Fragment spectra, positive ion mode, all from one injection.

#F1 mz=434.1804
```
1) 81.070:188 = C6H9+
2) 84.081:307
3) 86.096:229
4) 95.085:210 = C7H11+
5) 107.049:999 = C7H7O+
6) 107.085:216 = C8H11+
7) 109.101:255 = C8H13+
8) 119.085:169 = C9H11+
9) 121.101:208
10) 125.096:167 = C8H13O+
11) 203.071:172 = C12H11O3+
12) 317.210:166
13) 335.221:397
14) 417.223:219
```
Composition C22H28NO8+; not identified further. A better scan would help confirm this. It comes off at 3.0 min.

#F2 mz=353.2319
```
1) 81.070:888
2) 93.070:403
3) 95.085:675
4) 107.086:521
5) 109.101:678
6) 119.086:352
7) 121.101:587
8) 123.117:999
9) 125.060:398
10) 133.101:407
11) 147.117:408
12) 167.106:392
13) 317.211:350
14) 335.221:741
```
Precursor loses H2O to 335.221, 2 H2O to 317.211. Fragments with one fitting formula: 147.117 C11H15+, 123.117 C9H15+, 119.086 C9H11+, 109.101 C8H13+, 107.086 C8H11+, 95.085 C7H11+, 93.070 C7H9+, 81.070 C6H9+. It comes off at 3.0 min.

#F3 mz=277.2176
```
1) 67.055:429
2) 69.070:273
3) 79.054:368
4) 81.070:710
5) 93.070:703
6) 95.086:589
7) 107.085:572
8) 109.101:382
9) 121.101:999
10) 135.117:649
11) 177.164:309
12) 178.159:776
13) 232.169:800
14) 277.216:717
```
Fragments with one fitting formula: 135.117 C10H15+, 109.101 C8H13+, 107.085 C8H11+, 95.086 C7H11+, 93.070 C7H9+, 81.070 C6H9+, 79.054 C6H7+, 69.070 C5H9+, 67.055 C5H7+. It comes off at 3.0 min.

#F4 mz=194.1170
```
1) 58.066:114 = C3H8N+
2) 67.055:52 = C5H7+
3) 81.070:77 = C6H9+
4) 82.065:52 = C5H8N+
5) 93.070:78 = C7H9+
6) 105.070:47 = C8H9+ loss of C3H7NO2
7) 107.085:49 = C8H11+ loss of C3H5NO2
8) 133.101:63
9) 135.044:355 = C8H7O2+ loss of C3H9N
10) 135.117:60 = C10H15+ loss of CHNO2
11) 138.055:239 = C7H8NO2+ loss of C4H8
12) 148.112:57 = C10H14N+ loss of CH2O2
13) 177.054:67
14) 194.117:999 = C11H16NO2+ precursor
```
C11H16NO2+; most likely C11H15NO2 as [M+H]+. No structure assigned. It comes off at 3.0 min.

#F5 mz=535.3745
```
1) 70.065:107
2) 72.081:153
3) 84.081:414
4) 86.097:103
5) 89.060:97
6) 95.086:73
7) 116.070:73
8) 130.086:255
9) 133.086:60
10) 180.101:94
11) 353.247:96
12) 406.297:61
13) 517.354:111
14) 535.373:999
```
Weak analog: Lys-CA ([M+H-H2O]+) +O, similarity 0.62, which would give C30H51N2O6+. Formula candidates: C30H51N2O6+ (score 0.27, explains 86%). Fragments with one fitting formula: 116.070 C5H10NO2+, 95.086 C7H11+, 89.060 C4H9O2+, 86.097 C5H12N+, 84.081 C5H10N+, 72.081 C4H10N+, 70.065 C4H8N+. Often a marker: 89.060 (polyethylene glycol unit), 86.097 (leucine or isoleucine immonium), 84.081 (lysine or pipecolate immonium); isomers are possible. It comes off at 3.0 min.

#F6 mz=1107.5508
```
1) 85.028:906 = C4H5O2+
2) 91.039:385 = C3H7O3+
3) 95.086:419 = C7H11+
4) 97.028:558 = C5H5O2+
5) 109.101:375 = C8H13+
6) 127.039:459 = C6H7O3+
7) 141.018:925 = C6H5O4+
8) 145.049:623 = C6H9O4+
9) 149.132:383 = C11H17+
10) 163.060:519 = C6H11O5+
11) 201.164:331 = C15H21+
12) 421.346:999 = C30H45O+
13) 439.357:796 = C30H47O2+
14) 457.366:333 = C30H49O3+
```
[M+H]+ of C53H86O24; a weak lead is CC1(C)CC2C3=CCC4C5(C)CCC(OC6OC(C(=O)O)C(O)C(O)C6OC6OC(CO)C(O)C(O)C6OC6OC(CO)C(O)C(O)C6O)C(C)(CO)C5CCC4(C)C3(C)CCC2(C)C(OC2OCC(O)C(O)C2O)C1O or something close to it. Likely class: Prenol lipids. It comes off at 3.0 min.
Possible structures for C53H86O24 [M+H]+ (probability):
  Soyasaponin A2, CC1(C)CC2C3=CCC4C5(C)CCC(OC6OC(C(=O)O)C(O)C(O)C6OC6OC(CO)C(O)C(O)C6O)C(C)(CO)C5CCC4(C)C3(C)CCC2(C)C(OC2OCC(O)C(OC3OC(CO)C(O)C(O)C3O)C2O)C1O (30%)
  CC1(C)CC2C3=CCC4C5(C)CCC(OC6OC(C(=O)O)C(O)C(O)C6OC6OC(CO)C(O)C(O)C6O)C(C)(CO)C5CCC4(C)C3(C)CCC2(C)C(OC2OCC(O)C(O)C2OC2OC(CO)C(O)C(O)C2O)C1O (12%)
  CC1(C)CC2C3=CCC4C5(C)CCC(OC6OC(C(=O)O)C(O)C(O)C6OC6OC(CO)C(O)C(O)C6OC6OC(CO)C(O)C(O)C6O)C(C)(CO)C5CCC4(C)C3(C)CCC2(C)C(OC2OCC(O)C(O)C2O)C1O (6%)
  CC1(C)CC(O)C2(CO)C(O)CC3(C)C(=CCC4C5(C)CCC(OC6OC(C(=O)O)C(O)C(OC7OCC(O)C(O)C7OC7OC(CO)C(O)C(O)C7O)C6OC6OC(CO)C(O)C(O)C6O)C(C)(C)C5CCC43C)C2C1 (6%)
  not listed (46%)

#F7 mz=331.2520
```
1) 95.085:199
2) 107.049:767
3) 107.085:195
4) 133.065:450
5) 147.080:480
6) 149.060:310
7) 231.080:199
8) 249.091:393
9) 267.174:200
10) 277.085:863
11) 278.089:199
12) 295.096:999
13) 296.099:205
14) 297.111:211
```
Fragments with one fitting formula: 107.085 C8H11+, 95.085 C7H11+. It comes off at 3.0 min.

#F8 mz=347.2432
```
1) 60.045:163
2) 71.049:166 = C4H7O+
3) 81.070:193 = C6H9+
4) 95.086:203 = C7H11+
5) 99.080:233 = C6H11O+
6) 107.049:201 = C7H7O+
7) 107.086:169 = C8H11+
8) 123.080:272 = C8H11O+
9) 127.075:179 = C7H11O2+
10) 275.200:386 = C18H27O2+ loss of H8O4
11) 277.085:453
12) 293.211:405 = C18H29O3+ loss of 3 H2O
13) 295.096:999
14) 313.106:222
```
C18H35O6+; most likely C18H34O6 as [M+H]+. No structure assigned. It comes off at 3.1 min.

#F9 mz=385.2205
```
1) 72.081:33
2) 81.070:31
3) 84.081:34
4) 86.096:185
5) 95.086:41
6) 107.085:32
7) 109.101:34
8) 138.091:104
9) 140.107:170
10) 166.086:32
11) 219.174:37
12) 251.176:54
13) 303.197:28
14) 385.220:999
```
Fragments with one fitting formula: 109.101 C8H13+, 107.085 C8H11+, 95.086 C7H11+, 86.096 C5H12N+, 84.081 C5H10N+, 81.070 C6H9+, 72.081 C4H10N+. Often a marker: 86.096 (leucine or isoleucine immonium), 84.081 (lysine or pipecolate immonium); isomers are possible. It comes off at 3.1 min.

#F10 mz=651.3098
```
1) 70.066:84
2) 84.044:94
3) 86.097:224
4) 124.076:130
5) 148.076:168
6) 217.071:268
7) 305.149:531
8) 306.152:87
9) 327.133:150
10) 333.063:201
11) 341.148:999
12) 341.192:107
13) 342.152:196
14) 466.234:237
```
Fragments with one fitting formula: 86.097 C5H12N+, 84.044 C4H6NO+, 70.066 C4H8N+. Often a marker: 86.097 (leucine or isoleucine immonium); isomers are possible. It comes off at 3.1 min.

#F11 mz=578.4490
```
1) 72.081:34 = C4H10N+
2) 86.096:30 = C5H12N+
3) 87.044:38 = C4H7O2+
4) 89.060:216
5) 100.076:298 = C5H10NO+
6) 114.091:36 = C6H12NO+
7) 133.086:125
8) 177.112:53
9) 333.063:35
10) 430.331:35 = C27H44NO3+
11) 448.342:250 = C27H46NO4+
12) 449.346:77
13) 560.444:30 = C33H58N3O4+ loss of H2O
14) 578.452:999 = C33H60N3O5+ precursor
```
[M+H]+ of C33H59N3O5; a weak lead is CC(=O)NCCCCNCCCNC(=O)CCC(C)C1CCC2C3C(O)C(O)C4CC(O)CCC4(C)C3CCC12C or something close to it. Likely class: Steroids and steroid derivatives. It comes off at 3.1 min.
Possible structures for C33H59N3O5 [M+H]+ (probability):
  CC(=O)NCCCCNCCCNC(=O)CCC(C)C1CCC2C3C(O)C(O)C4CC(O)CCC4(C)C3CCC12C (40%)
  N-acetyl-spermidine-CA, CC(=O)NCCCCNCCCNC(=O)CCC(C)C1CCC2C3C(O)CC4CC(O)CCC4(C)C3CC(O)C12C (5%)
  not listed (55%)

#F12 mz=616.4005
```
1) 70.065:34
2) 72.081:223 = C4H10N+
3) 84.081:44 = C5H10N+
4) 86.096:42 = C5H12N+
5) 394.311:83
6) 412.322:83 = C24H46NO2S+
7) 430.331:57 = C27H44NO3+
8) 483.395:38
9) 500.424:40
10) 501.406:120 = C28H57N2O3S+
11) 518.431:999 = C31H56N3O3+ loss of H2O4S
12) 519.433:413
13) 536.442:919 = C31H58N3O4+ loss of SO3
14) 537.445:336
```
C31H58N3O7S+; most likely C31H57N3O7S as [M+H]+. No structure assigned. Likely class: Steroids and steroid derivatives. It comes off at 3.1 min.
Possible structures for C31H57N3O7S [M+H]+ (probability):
  CC(CCC(=O)NCCCCNCCCN)C1CCC2C3C(O)CC4CC(OS(=O)(=O)O)CCC4(C)C3CC(O)C12C (in silico) (7%)
  CC(CCC(=O)NCCCNCCCCN)C1CCC2C3C(O)CC4CC(OS(=O)(=O)O)CCC4(C)C3CC(O)C12C (in silico) (7%)
  not listed (86%)

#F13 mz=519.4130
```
1) 72.081:29 = C4H10N+
2) 84.081:21 = C5H10N+
3) 86.096:33 = C5H12N+
4) 104.107:49 = C5H14NO+
5) 110.071:18
6) 112.112:39 = C7H14N+
7) 119.085:18 = C9H11+
8) 133.101:19
9) 159.117:26 = C12H15+
10) 197.133:26 = C15H17+
11) 335.217:21
12) 448.342:325 = C27H46NO4+ loss of C4H9N
13) 449.345:110
14) 519.415:999 = C31H55N2O4+ precursor
```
Best ion formula, uncertain: C31H55N2O4+. This ion alone may not settle the call. It comes off at 3.2 min.

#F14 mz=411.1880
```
1) 67.055:103 = C5H7+
2) 81.070:156 = C6H9+
3) 95.086:158 = C7H11+
4) 125.096:108 = C8H13O+
5) 145.028:212 = C9H5O2+
6) 147.044:366 = C9H7O2+
7) 177.055:999 = C10H9O3+
8) 178.058:102
9) 189.112:162 = C9H17O4+
10) 235.144:265 = C13H19N2O2+
11) 265.154:206 = C14H21N2O3+
12) 277.216:236
13) 279.231:200
14) 393.225:132
```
Tentatively COc1cc(C=CC(=O)NCCCCNC(=O)C=Cc2ccc(O)cc2)ccc1O (C23H26N2O5, [M+H]+). Likely class: Cinnamic acids and derivatives. It comes off at 3.2 min.
Possible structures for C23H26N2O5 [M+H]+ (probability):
  COc1cc(C=CC(=O)NCCCCNC(=O)C=Cc2ccc(O)cc2)ccc1O (68%)
  Coumaroyl feruloylputrescine, COc1cc(C=CC(=O)N(CCCCN)C(=O)C=Cc2ccc(O)cc2)ccc1O (4%)
  not listed (28%)

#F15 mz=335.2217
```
1) 81.070:363 = C6H9+
2) 95.086:388 = C7H11+
3) 107.086:227 = C8H11+
4) 109.101:401 = C8H13+
5) 121.101:238
6) 130.065:446
7) 201.163:308 = C15H21+
8) 210.112:999
9) 237.185:504 = C15H25O2+ loss of C5H6O2
10) 247.169:342 = C16H23O2+ loss of C4H8O2
11) 259.205:344 = C18H27O+ loss of C2H4O3
12) 265.179:269 = C16H25O3+ loss of C4H6O
13) 283.189:227 = C16H27O4+ loss of C4H4
14) 317.211:319 = C20H29O3+ loss of H2O
```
Composition C20H31O4+; not identified further. It comes off at 3.2 min.

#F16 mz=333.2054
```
1) 81.070:305 = C6H9+
2) 95.086:360 = C7H11+
3) 107.085:271 = C8H11+
4) 130.065:999
5) 147.117:270 = C11H15+
6) 159.117:260 = C12H15+
7) 173.132:326 = C13H17+
8) 209.105:737
9) 210.112:500
10) 219.138:479 = C14H19O2+
11) 255.158:320 = C14H23O4+ loss of C6H6
12) 269.190:509 = C19H25O+ loss of CH2O2 + H2O
13) 287.200:284 = C19H27O2+ loss of CH2O2
14) 315.195:565 = C20H27O3+ loss of H2O
```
C20H29O4+; most likely C20H28O4 as [M+H]+. No structure assigned. It comes off at 3.2 min.

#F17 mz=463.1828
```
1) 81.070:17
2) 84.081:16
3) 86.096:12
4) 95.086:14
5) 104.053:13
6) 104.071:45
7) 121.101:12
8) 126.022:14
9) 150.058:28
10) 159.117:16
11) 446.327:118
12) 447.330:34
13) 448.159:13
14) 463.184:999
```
Best ion formula, uncertain: C24H28N2NaO6+. A better scan would help confirm this. It comes off at 3.2 min.

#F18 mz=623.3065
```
1) 126.091:382 = C7H12NO+
2) 166.086:806 = C9H12NO2+
3) 174.055:288 = C10H8NO2+
4) 299.138:999 = C17H19N2O3+
5) 313.154:273 = C18H21N2O3+
6) 339.134:391 = C19H19N2O4+
7) 373.176:645 = C20H25N2O5+
8) 374.179:293
9) 438.238:323 = C25H32N3O4+
10) 466.233:993 = C26H32N3O5+
11) 467.237:339
12) 499.267:204
13) 591.317:312
14) 605.297:294 = C33H41N4O7+ loss of H2O
```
C33H43N4O8+; most likely C33H42N4O8 as [M+H]+. No structure assigned. Likely class: Tetrapyrroles and derivatives. A better scan would help confirm this. It comes off at 3.2 min.

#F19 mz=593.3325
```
1) 83.086:13
2) 126.091:16
3) 164.070:18
4) 180.102:19
5) 271.144:34
6) 285.159:72 = C17H21N2O2+
7) 325.154:14
8) 343.165:419 = C19H23N2O4+
9) 344.173:999 = C19H24N2O4+•
10) 345.176:216
11) 468.249:116 = C26H34N3O5+
12) 469.255:91 = C28H37O6+
13) 470.262:18
14) 593.333:203 = C33H45N4O6+ precursor
```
C33H45N4O6+; most likely C33H44N4O6 as [M+H]+. No structure assigned. Likely class: Tetrapyrroles and derivatives. It comes off at 3.2 min.
Possible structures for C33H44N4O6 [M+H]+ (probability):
  CCC1=C(C)C(Cc2[nH]c(C=C3N=C(CC4NC(=O)C(C)C4CC)C(C)=C3CCC(=O)O)c(CCC(=O)O)c2C)NC1=O (in silico) (16%)
  not listed (84%)

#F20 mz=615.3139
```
1) 146.058:133 = C7H9NNaO+
2) 148.073:305 = C7H11NNaO+
3) 189.076:129
4) 190.084:365 = C9H13NNaO2+
5) 202.084:999
6) 313.151:282
7) 315.167:179
8) 325.152:253
9) 365.147:195
10) 366.154:372
11) 490.231:249
12) 491.237:212 = C28H36NaO6+
13) 492.245:133 = C26H35N3NaO5+
14) 615.315:705 = C33H44N4NaO6+ precursor
```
Tentatively Urobilinogen, CCC1=C(C)C(Cc2[nH]c(Cc3[nH]c(CC4NC(=O)C(C)=C4CC)c(C)c3CCC(=O)O)c(CCC(=O)O)c2C)NC1=O (C33H44N4O6, [M+Na]+). Likely class: Tetrapyrroles and derivatives. It comes off at 3.2 min.
Possible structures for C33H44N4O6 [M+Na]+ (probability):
  Urobilinogen, CCC1=C(C)C(Cc2[nH]c(Cc3[nH]c(CC4NC(=O)C(C)=C4CC)c(C)c3CCC(=O)O)c(CCC(=O)O)c2C)NC1=O (64%)
  CCC1=C(C)C(Cc2[nH]c(Cc3[nH]c(CC4NC(=O)C(CC)=C4C)c(C)c3CCC(=O)O)c(CCC(=O)O)c2C)NC1=O (4%)
  not listed (32%)

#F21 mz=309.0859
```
1) 206.084:48
2) 207.090:17
3) 235.086:22
4) 263.081:999 = C16H11N2O2+ loss of CH2O2
5) 264.084:197
6) 281.091:443 = C16H13N2O3+ loss of CO
7) 282.095:91
8) 309.086:941 = C17H13N2O4+ precursor
```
[M+H]+ of C17H12N2O4, probably Flazin, O=C(O)c1cc2c([nH]c3ccccc32)c(-c2ccc(CO)o2)n1. It comes off at 3.2 min.
Possible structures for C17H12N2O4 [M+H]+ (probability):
  Flazin, O=C(O)c1cc2c([nH]c3ccccc32)c(-c2ccc(CO)o2)n1 (75%)
  not listed (25%)

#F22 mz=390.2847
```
1) 81.070:69 = C6H9+
2) 86.060:231
3) 95.085:89 = C7H11+
4) 104.071:999
5) 107.085:58 = C8H11+
6) 109.101:68 = C8H13+
7) 121.101:61
8) 133.101:62
9) 149.023:228 = C8H5O3+
10) 159.117:63 = C12H15+
11) 204.159:81 = C10H22NO3+
12) 353.246:102
13) 371.256:59
14) 390.282:94 = C20H40NO6+ precursor
```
Best ion formula, uncertain: C20H40NO6+. The call may need more than this one scan. It comes off at 3.3 min.

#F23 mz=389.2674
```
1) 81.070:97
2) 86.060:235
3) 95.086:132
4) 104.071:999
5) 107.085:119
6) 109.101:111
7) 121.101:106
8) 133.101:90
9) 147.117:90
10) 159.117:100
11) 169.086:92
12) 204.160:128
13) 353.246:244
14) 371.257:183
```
Composition C24H37O4+; not identified further. Some main peaks are unassigned, so the spectrum may be mixed. It comes off at 3.3 min.

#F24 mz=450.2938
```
1) 81.070:92 = C6H9+
2) 84.081:67 = C5H10N+
3) 93.070:49 = C7H9+
4) 95.060:85 = C5H7N2+
5) 95.085:76 = C7H11+
6) 99.080:79 = C6H11O+
7) 107.086:50 = C8H11+
8) 110.071:567 = C5H8N3+
9) 112.087:72 = C5H10N3+
10) 156.077:285 = C6H10N3O2+
11) 159.117:51 = C12H15+
12) 404.290:218 = C23H38N3O3+ loss of CH2O2
13) 405.295:61
14) 450.296:999 = C24H40N3O5+ precursor
```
Composition C24H40N3O5+; not identified further. Likely class: Carboxylic acids and derivatives. A better scan would help confirm this. It comes off at 3.3 min.

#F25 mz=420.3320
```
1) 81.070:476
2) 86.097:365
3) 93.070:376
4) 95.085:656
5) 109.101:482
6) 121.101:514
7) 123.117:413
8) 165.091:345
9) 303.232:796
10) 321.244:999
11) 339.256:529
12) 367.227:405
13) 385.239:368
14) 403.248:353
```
Formula candidates: C22H46NO6+ (score 0.18, explains 72%). Fragments with one fitting formula: 123.117 C9H15+, 109.101 C8H13+, 95.085 C7H11+, 93.070 C7H9+, 86.097 C5H12N+, 81.070 C6H9+. Often a marker: 86.097 (leucine or isoleucine immonium); isomers are possible. It comes off at 3.3 min.

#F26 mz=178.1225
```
1) 58.066:181 = C3H8N+
2) 59.073:16
3) 91.054:123 = C7H7+ loss of C4H9NO
4) 92.058:10
5) 105.070:9
6) 119.049:533 = C8H7O+ loss of C3H9N
7) 119.085:12
8) 120.052:48
9) 121.101:13
10) 133.101:17
11) 137.059:8
12) 147.044:631
13) 161.096:9
14) 178.122:999 = C11H16NO+ precursor
```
C11H16NO+; most likely C11H16NO as [M]+. No structure assigned. It comes off at 3.3 min.
Possible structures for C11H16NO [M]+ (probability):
  (2-formylphenyl)methyl-trimethylazanium, C[N+](C)(C)Cc1ccccc1C=O (31%)
  trimethyl(phenacyl)azanium, C[N+](C)(C)CC(=O)c1ccccc1 (18%)
  (3-formylphenyl)methyl-trimethylazanium, C[N+](C)(C)Cc1cccc(C=O)c1 (11%)
  not listed (40%)

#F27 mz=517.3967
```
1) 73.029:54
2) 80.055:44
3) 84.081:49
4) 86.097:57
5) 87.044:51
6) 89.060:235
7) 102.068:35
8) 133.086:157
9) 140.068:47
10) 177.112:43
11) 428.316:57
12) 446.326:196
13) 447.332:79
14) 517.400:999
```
Fragments with one fitting formula: 89.060 C4H9O2+, 87.044 C4H7O2+, 86.097 C5H12N+, 84.081 C5H10N+, 73.029 C3H5O2+. Often a marker: 89.060 (polyethylene glycol unit), 84.081 (lysine or pipecolate immonium); isomers are possible. It comes off at 3.3 min.

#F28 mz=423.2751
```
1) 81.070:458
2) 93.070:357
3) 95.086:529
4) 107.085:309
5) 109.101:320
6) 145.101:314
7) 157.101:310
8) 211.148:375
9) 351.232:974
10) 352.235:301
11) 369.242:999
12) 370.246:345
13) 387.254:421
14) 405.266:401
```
Formula candidates: C25H35N4O2+ (score 0.49, explains 91%). Precursor loses H2O to 405.266, 2 H2O to 387.254, 3 H2O to 369.242. Fragments with one fitting formula: 157.101 C12H13+, 145.101 C11H13+, 109.101 C8H13+, 107.085 C8H11+, 95.086 C7H11+, 93.070 C7H9+, 81.070 C6H9+. It comes off at 3.3 min.

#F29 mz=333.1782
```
1) 120.081:63 = C8H10N+
2) 162.091:55 = C10H12NO+
3) 227.118:37
4) 228.125:47
5) 241.134:37
6) 243.149:62 = C15H19N2O+ loss of C3H6O3
7) 245.129:86 = C14H17N2O2+ loss of C4H8O2
8) 257.165:999 = C16H21N2O+ loss of C2H4O3
9) 258.168:192
10) 260.151:71
11) 286.130:35
12) 301.154:279 = C17H21N2O3+ loss of CH4O
13) 302.160:167 = C17H22N2O3+•
14) 333.180:498 = C18H25N2O4+ precursor
```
Best ion formula, uncertain: C18H25N2O4+. A better scan would help confirm this. It comes off at 3.3 min.

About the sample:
Source: Mus musculus
Instrument: Q Exactive
Study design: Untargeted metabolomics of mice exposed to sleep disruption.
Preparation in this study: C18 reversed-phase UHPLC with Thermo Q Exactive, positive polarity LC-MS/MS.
Treatment: sleep disruption (group not specified)
Method: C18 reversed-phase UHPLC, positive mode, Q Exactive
Strain: C57BL/6N
Dataset: ONR MouseStudy
